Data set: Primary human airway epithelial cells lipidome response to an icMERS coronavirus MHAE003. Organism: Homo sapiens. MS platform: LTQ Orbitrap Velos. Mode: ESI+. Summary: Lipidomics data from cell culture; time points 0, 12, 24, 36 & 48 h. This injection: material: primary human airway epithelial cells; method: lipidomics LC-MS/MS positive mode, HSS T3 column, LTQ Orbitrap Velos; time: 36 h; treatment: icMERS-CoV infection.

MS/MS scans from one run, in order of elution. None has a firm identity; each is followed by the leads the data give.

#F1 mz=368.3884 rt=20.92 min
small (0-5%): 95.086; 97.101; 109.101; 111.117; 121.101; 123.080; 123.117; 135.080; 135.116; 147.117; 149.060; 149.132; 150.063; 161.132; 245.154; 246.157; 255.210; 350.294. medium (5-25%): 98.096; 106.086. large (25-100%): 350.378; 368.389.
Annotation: Best ion formula, uncertain: C24H50NO+. This spectrum alone may not be enough to confirm it. (p = 0.70).
Peaks:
  368.389: C24H50NO+ (precursor)
  350.378: C24H48N+ (H2O lost)
  149.132: C11H17+
  123.117: C9H15+
  111.117: C8H15+
  109.101: C8H13+
  98.096: C6H12N+
  97.101: C7H13+
  95.086: C7H11+

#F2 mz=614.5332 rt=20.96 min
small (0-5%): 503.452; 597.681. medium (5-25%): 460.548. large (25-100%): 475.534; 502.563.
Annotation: Likely inorganic or metal-containing ion. (p = 0.80)

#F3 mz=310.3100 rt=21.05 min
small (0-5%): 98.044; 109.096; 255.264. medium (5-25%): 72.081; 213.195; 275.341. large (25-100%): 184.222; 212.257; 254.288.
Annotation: Best ion formula, uncertain: C20H40NO+. Much of the strong signal is not assigned to this ion.

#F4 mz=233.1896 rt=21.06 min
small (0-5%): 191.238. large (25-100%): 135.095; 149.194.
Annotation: Composition C16H25O+; not identified further. A better scan would help confirm this. Much of the strong signal is not assigned to this ion.

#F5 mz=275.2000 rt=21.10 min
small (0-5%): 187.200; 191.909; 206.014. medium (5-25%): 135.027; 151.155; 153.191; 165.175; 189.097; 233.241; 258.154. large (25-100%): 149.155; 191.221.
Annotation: Composition C18H27O2+; not identified further. A better scan would help confirm this. Much of the strong signal is not assigned to this ion.

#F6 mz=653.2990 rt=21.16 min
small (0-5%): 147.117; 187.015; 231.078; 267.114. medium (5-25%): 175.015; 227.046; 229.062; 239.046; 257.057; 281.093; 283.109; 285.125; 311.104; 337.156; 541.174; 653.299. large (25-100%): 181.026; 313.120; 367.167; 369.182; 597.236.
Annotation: Best ion formula, uncertain: C33H51O9P2+. (p = 0.58).
Peaks:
  653.299: C33H51O9P2+ (precursor)
  597.236: C29H43O9P2+ (C4H8 lost)
  541.174: C25H35O9P2+ (C8H16 lost)
  369.182: C19H30O5P+
  313.120: C15H22O5P+
  311.104: C15H20O5P+
  285.125: C14H22O4P+
  283.109: C14H20O4P+
  267.114: C14H20O3P+
  257.057: C11H14O5P+
  239.046: C11H12O4P+
  231.078: C10H16O4P+
  229.062: C10H14O4P+
  227.046: C10H12O4P+
  181.026: C5H10O5P+
  175.015: C6H8O4P+
  147.117: C11H15+

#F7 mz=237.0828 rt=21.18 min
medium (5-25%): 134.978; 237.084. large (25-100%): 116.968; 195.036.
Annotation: Reads as calcium adduct ion (CaC8H21O3S+). (p = 0.93)

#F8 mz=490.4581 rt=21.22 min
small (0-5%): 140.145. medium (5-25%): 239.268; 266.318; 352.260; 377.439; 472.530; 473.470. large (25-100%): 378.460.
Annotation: Best ion formula, uncertain: C28H56N7+. A better scan would help confirm this. Much of the strong signal is not assigned to this ion.

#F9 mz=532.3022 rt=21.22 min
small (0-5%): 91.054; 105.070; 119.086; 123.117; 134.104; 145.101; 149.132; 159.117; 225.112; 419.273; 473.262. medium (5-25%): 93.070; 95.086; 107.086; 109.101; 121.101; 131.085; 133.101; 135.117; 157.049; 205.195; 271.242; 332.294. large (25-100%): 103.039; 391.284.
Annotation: Best ion formula, uncertain: C26H47NO8P+. (p = 0.83).
Peaks:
  419.273: C25H40O3P+ (CH7NO5 lost)
  391.284: C24H39O4+ (C2H8NO4P lost)
  332.294: C22H38NO+
  271.242: C20H31+
  225.112: C12H17O4+
  205.195: C15H25+
  159.117: C12H15+
  157.049: C7H9O4+
  135.117: C10H15+
  133.101: C10H13+
  131.085: C10H11+
  123.117: C9H15+
  121.101: C9H13+
  109.101: C8H13+
  107.086: C8H11+
  105.070: C8H9+
  103.039: C4H7O3+
  95.086: C7H11+
  93.070: C7H9+

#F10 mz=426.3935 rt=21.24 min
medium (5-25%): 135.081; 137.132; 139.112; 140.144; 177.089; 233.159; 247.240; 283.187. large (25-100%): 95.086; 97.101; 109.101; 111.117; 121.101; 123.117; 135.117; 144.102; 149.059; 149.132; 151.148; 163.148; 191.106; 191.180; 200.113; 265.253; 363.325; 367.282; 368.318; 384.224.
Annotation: Best ion formula, uncertain: C26H52NO3+. A better scan would help confirm this. (p = 0.67).
Peaks:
  368.318: C22H42NO3+ (C4H10 lost)
  363.325: C24H43O2+ (C2H9NO lost)
  265.253: C18H33O+ (C8H19NO2 lost)
  191.180: C14H23+
  163.148: C12H19+
  151.148: C11H19+
  149.132: C11H17+
  144.102: C7H14NO2+
  140.144: C9H18N+
  139.112: C9H15O+
  137.132: C10H17+
  135.117: C10H15+
  135.081: C9H11O+
  123.117: C9H15+
  121.101: C9H13+
  111.117: C8H15+
  109.101: C8H13+
  97.101: C7H13+
  95.086: C7H11+

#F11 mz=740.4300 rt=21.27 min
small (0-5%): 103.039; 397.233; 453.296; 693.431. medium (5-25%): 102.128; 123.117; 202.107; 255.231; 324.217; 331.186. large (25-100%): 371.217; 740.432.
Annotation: Tentative formulas, best first: C40H63NNaO10+ 0.14. By mass alone: 123.117 C9H15+, 102.128 C6H16N+.

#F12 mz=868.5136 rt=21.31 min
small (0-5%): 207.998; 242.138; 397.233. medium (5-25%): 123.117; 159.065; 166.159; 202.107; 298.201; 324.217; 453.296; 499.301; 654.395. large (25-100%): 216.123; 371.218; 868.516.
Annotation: By mass alone: 166.159 C11H20N+, 123.117 C9H15+.

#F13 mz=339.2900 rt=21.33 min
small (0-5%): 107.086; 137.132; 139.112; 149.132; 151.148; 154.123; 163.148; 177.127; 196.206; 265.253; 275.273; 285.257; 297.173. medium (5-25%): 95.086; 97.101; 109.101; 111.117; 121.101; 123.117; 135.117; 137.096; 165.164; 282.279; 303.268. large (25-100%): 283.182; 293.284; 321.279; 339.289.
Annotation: C21H39O3+; most likely C21H38O3 as [M+H]+. No structure assigned. (p = 0.75).
Peaks:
  339.289: C21H39O3+ (precursor)
  321.279: C21H37O2+ (H2O lost)
  303.268: C21H35O+ (2 H2O lost)
  293.284: C20H37O+ (CH2O2 lost)
  285.257: C21H33+ (3 H2O lost)
  275.273: C20H35+ (CH2O2 + H2O lost)
  265.253: C18H33O+ (C3H6O2 lost)
  177.127: C12H17O+ (C9H22O2 lost)
  165.164: C12H21+ (C9H18O3 lost)
  163.148: C12H19+ (C9H20O3 lost)
  151.148: C11H19+ (C10H20O3 lost)
  149.132: C11H17+ (C10H22O3 lost)
  139.112: C9H15O+
  137.132: C10H17+
  137.096: C9H13O+
  135.117: C10H15+
  123.117: C9H15+
  121.101: C9H13+
  111.117: C8H15+
  109.101: C8H13+
  107.086: C8H11+
  97.101: C7H13+
  95.086: C7H11+

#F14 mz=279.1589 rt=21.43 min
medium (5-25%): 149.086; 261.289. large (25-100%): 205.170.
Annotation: Composition C16H23O4+; not identified further. A better scan would help confirm this. Much of the strong signal is not assigned to this ion.

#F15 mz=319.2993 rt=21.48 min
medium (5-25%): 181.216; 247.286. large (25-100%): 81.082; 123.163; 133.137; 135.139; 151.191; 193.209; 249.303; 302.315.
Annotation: Composition C22H39O+; not identified further. A better scan would help confirm this.

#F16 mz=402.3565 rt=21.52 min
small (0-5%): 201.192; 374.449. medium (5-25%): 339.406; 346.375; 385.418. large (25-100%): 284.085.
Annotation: Best ion formula, uncertain: C23H48NO4+. A better scan would help confirm this. Much of the strong signal is not assigned to this ion.

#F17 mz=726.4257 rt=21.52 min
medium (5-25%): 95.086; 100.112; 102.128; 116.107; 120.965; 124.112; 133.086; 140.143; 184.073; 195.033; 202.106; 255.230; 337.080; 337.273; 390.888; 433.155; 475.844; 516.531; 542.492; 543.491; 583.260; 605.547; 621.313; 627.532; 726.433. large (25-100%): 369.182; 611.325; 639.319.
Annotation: By mass alone: 140.143 C9H18N+, 124.112 C8H14N+, 102.128 C6H16N+, 100.112 C6H14N+, 95.086 C7H11+.

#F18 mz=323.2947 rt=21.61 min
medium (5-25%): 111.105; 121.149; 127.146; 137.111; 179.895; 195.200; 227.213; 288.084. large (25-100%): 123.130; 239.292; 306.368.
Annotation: Best ion formula, uncertain: C21H39O2+. A better scan would help confirm this. Much of the strong signal is not assigned to this ion.

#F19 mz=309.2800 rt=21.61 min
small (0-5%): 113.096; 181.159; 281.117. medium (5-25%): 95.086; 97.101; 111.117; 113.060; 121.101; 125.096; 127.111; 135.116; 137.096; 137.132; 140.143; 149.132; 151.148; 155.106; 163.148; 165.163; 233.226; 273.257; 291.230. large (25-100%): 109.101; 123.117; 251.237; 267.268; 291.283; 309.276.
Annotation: By mass alone: 165.163 C12H21+, 163.148 C12H19+, 151.148 C11H19+, 149.132 C11H17+, 137.132 C10H17+, 135.116 C10H15+, 123.117 C9H15+, 121.101 C9H13+, 111.117 C8H15+, 109.101 C8H13+, 97.101 C7H13+, 95.086 C7H11+.
